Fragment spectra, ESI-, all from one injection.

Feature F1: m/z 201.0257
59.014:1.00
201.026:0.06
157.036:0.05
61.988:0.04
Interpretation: Formula candidates: C5H5N4O5- 0.28. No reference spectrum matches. Eluted at 5.4 min. CE 77.

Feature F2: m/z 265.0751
59.014:1.00 C2H3O2-
150.195:0.14
80.896:0.13
100.023:0.13
Interpretation: Tentative composition C10H17O6S-. Eluted at 5.4 min. CE 77.

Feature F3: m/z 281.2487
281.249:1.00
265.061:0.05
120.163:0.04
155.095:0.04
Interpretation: Tentative composition C18H33O2-. This scan alone may not settle the call. Eluted at 5.4 min. CE 77.

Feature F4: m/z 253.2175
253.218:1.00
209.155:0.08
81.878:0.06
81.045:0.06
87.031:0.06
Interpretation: Tentative composition C16H29O2-. Eluted at 5.4 min. CE 77.

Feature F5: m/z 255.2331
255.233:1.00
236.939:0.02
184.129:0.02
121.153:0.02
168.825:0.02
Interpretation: Tentative composition C16H31O2-. This scan alone may not settle the call. Eluted at 5.4 min. CE 77.

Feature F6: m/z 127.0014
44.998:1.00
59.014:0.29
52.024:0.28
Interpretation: Probably not a sample metabolite as such: salt cluster ion, C3H4O4Na-. Eluted at 5.4 min. CE 77.

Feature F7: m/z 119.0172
119.017:1.00 C4H7O2S- (precursor)
76.970:0.88 CHO2S- (loss of C3H6)
59.967:0.16
60.975:0.15 CHOS- (loss of C3H6O)
Interpretation: Tentative composition C4H7O2S-. Class: Sulfonyls. Eluted at 5.4 min. CE 77.

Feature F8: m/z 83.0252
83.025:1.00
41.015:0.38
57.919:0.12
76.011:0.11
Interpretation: Ion C3H3N2O-, likely [M-H]- of C3H4N2O; structure open. This scan alone may not settle the call. Eluted at 5.4 min. CE 77.
Candidates for C3H4N2O [M-H]-, with the chance of each: N-cyanoacetamide, CC(=O)NC#N (38%); something else (62%)

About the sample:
MS platform: Thermo Orbitrap Exploris 240
Run type: blank
Run details: material: Bacterial cells
Title: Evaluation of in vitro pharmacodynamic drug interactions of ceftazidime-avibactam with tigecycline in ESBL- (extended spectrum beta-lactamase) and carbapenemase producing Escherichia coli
